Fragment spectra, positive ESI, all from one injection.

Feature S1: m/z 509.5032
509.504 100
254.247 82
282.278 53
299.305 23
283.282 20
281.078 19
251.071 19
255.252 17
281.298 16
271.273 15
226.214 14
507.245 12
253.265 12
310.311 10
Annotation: Ion C32H65N2O2+, likely [M+H]+ of C32H64N2O2; structure open. A better scan would help confirm this. Elutes at 13.2 min.
Peak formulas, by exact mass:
- 254.247 C16H32NO+
- 271.273 C16H35N2O+
- 282.278 C18H36NO+
- 299.305 C18H39N2O+
- 310.311 C20H40NO+
- 509.504 C32H65N2O2+ (precursor)

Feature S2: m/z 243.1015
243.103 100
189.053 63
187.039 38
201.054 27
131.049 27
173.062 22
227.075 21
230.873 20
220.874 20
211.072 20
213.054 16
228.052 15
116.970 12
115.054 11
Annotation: Precursor loses C3H6 to 201.054, C4H8 to 187.039. Low-mass fragments fit 115.054 C9H7+. No confident formula. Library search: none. Elutes at 13.0 min.

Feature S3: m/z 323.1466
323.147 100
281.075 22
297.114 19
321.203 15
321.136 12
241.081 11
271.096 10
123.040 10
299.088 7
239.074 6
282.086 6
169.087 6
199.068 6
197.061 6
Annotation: No confident formula. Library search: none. Elutes at 13.0 min.

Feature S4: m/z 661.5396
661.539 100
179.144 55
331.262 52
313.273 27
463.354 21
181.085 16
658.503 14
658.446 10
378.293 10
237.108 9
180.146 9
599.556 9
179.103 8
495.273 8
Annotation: Ion formula probably C41H73O6+. A better scan would help confirm this. Elutes at 13.2 min.

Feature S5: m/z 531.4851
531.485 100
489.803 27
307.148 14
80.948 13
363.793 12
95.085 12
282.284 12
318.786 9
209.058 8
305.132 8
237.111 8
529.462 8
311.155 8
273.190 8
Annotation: Ion formula probably C32H64N2NaO2+. This ion alone may not settle the call. Elutes at 13.2 min.

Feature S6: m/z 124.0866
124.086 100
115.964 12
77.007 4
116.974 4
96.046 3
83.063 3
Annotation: Ion formula C6H10N3+; adduct and structure open. A better scan would help confirm this. Elutes at 13.2 min.

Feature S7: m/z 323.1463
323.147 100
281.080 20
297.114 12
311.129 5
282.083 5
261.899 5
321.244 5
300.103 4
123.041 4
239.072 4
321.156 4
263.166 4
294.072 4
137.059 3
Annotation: Ion formula probably C15H24NaO6+. The call may need more than this one scan. Elutes at 13.5 min.

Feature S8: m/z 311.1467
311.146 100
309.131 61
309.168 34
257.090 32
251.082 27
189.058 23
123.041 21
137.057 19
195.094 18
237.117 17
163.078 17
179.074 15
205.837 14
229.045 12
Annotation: Ion formula probably C14H24NaO6+. A better scan would help confirm this. Elutes at 13.5 min.

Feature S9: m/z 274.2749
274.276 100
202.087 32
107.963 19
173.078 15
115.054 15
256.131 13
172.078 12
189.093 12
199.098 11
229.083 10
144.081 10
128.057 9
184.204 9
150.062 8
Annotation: No confident formula. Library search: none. Elutes at 13.8 min.

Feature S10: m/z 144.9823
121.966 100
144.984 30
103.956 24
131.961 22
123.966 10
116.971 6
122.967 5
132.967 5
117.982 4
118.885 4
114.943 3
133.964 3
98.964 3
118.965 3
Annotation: Likely inorganic or metal-containing ion. Elutes at 13.5 min.

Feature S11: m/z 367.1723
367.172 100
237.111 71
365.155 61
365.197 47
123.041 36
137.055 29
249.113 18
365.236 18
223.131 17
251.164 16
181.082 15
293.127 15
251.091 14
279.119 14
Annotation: Ion formula probably C17H28NaO7+. The call may need more than this one scan. Elutes at 13.8 min.

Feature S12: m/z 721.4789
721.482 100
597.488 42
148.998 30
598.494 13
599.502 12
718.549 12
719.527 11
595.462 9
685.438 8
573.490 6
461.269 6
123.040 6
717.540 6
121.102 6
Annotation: Ion formula probably C41H70O8P+. A better scan would help confirm this. Elutes at 12.9 min.

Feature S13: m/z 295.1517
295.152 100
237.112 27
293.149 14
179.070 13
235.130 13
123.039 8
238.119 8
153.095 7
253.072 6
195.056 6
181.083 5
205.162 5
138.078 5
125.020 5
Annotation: Ion formula probably C14H24NaO5+. A better scan would help confirm this. Elutes at 13.5 min.

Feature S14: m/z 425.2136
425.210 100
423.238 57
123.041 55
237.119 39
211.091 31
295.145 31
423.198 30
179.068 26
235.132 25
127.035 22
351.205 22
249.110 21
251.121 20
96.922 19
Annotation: No confident formula. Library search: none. Elutes at 13.8 min.

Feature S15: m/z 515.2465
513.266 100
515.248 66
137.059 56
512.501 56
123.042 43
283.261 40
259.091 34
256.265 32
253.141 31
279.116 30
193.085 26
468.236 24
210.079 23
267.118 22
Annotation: Ion formula probably C21H35N6O9+. The call may need more than this one scan. Elutes at 13.7 min.
Peak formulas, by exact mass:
- 137.059 C8H9O2+
- 193.085 C11H13O3+
- 210.079 C13H10N2O+•
- 253.141 C10H17N6O2+
- 267.118 C9H19N2O7+
- 515.248 C21H35N6O9+ (precursor)

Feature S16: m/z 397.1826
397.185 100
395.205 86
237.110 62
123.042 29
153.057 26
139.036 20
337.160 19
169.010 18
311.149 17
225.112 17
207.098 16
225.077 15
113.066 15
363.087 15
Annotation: No confident formula. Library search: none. Elutes at 13.4 min.

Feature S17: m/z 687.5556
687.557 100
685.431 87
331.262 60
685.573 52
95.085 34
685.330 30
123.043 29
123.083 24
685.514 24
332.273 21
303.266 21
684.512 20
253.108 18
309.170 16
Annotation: Ion formula probably C43H75O6+. Elutes at 13.3 min.

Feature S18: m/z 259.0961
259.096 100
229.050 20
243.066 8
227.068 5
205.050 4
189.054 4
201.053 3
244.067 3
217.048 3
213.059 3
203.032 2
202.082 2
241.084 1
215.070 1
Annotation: Ion formula C15H15O4+; adduct and structure open. A better scan would help confirm this. Elutes at 13.7 min.
Candidates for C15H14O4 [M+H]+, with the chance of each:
- 0.17 Xanthoxyletin, COc1c2c(cc3oc(=O)ccc13)OC(C)(C)C=C2
- 0.08 Alloxanthoxyletin, COc1cc2oc(=O)ccc2c2c1C=CC(C)(C)O2
- 0.07 5-Methoxyseselin, COc1cc2c(c3oc(=O)ccc13)C=CC(C)(C)O2
- 0.68 not listed
Peak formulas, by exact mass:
- 189.054 C11H9O3+ (C4H6O lost)
- 201.053 C12H9O3+ (C3H6O lost)
- 205.050 C11H9O4+ (C4H6 lost)
- 215.070 C13H11O3+ (C2H4O lost)
- 217.048 C12H9O4+ (C3H6 lost)
- 229.050 C13H9O4+ (C2H6 lost)
- 259.096 C15H15O4+ (precursor)

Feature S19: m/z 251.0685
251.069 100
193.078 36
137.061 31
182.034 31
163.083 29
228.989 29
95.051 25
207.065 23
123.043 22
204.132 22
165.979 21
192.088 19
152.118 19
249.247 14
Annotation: Ion formula probably C14H12NaO3+. This ion alone may not settle the call. Elutes at 13.3 min.

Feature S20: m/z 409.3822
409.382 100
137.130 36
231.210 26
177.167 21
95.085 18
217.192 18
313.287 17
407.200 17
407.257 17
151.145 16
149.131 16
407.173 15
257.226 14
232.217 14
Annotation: Ion formula probably C30H49+. Elutes at 13.3 min.

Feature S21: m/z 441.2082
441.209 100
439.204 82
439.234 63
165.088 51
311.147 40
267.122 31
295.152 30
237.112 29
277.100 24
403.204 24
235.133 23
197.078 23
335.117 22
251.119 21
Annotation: No confident formula. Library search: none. Elutes at 13.6 min.

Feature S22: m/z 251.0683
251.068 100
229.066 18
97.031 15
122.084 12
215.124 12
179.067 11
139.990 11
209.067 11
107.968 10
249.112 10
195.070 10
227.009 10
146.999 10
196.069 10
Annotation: Ion formula probably C14H12NaO3+. This ion alone may not settle the call. Elutes at 13.8 min.

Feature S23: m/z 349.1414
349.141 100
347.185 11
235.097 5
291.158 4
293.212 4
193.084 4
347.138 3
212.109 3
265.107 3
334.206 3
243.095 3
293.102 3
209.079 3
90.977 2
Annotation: Ion formula C20H22NaO4+; adduct and structure open. This ion alone may not settle the call. Elutes at 13.4 min.

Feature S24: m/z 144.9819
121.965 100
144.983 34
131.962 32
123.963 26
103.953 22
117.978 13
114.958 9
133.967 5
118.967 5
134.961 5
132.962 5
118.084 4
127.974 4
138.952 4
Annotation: Likely inorganic or metal-containing ion. Elutes at 13.0 min.

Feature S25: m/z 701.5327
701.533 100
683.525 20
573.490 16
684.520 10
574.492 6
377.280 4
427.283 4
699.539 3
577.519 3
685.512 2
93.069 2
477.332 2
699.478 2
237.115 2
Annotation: Ion formula probably C41H74NaO7+. Elutes at 13.2 min.

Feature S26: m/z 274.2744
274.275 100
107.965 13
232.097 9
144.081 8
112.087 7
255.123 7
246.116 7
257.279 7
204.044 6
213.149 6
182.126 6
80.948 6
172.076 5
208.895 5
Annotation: No confident formula. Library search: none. Elutes at 13.1 min.

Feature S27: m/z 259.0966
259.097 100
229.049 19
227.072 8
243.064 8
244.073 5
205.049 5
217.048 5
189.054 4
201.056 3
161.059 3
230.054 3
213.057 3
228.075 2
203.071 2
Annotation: Ion C15H15O4+, likely [M+H]+ of C15H14O4; structure open. Class: Coumarins and derivatives. Elutes at 13.2 min.
Candidates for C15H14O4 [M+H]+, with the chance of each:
- 0.24 Xanthoxyletin, COc1c2c(cc3oc(=O)ccc13)OC(C)(C)C=C2
- 0.07 5-Methoxyseselin, COc1cc2c(c3oc(=O)ccc13)C=CC(C)(C)O2
- 0.69 not listed
Peak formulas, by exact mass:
- 161.059 C10H9O2+ (C5H6O2 lost)
- 189.054 C11H9O3+ (C4H6O lost)
- 203.071 C12H11O3+ (C3H4O lost)
- 205.049 C11H9O4+ (C4H6 lost)
- 229.049 C13H9O4+ (C2H6 lost)
- 243.064 C14H11O4+ (CH4 lost)
- 244.073 C14H12O4+•
- 259.097 C15H15O4+ (precursor)

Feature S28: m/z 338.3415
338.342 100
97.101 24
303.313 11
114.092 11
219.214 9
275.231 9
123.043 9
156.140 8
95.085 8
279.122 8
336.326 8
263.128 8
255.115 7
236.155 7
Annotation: Ion formula probably C22H44NO+. Elutes at 13.0 min.

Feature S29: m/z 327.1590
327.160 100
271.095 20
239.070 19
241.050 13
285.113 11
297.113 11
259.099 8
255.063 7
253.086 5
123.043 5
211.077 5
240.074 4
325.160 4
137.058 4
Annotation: Ion formula probably C20H23O4+. A better scan would help confirm this. Elutes at 13.4 min.

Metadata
Source: Citrus sinensis
Mass spectrometer: maXis 4G
Preparation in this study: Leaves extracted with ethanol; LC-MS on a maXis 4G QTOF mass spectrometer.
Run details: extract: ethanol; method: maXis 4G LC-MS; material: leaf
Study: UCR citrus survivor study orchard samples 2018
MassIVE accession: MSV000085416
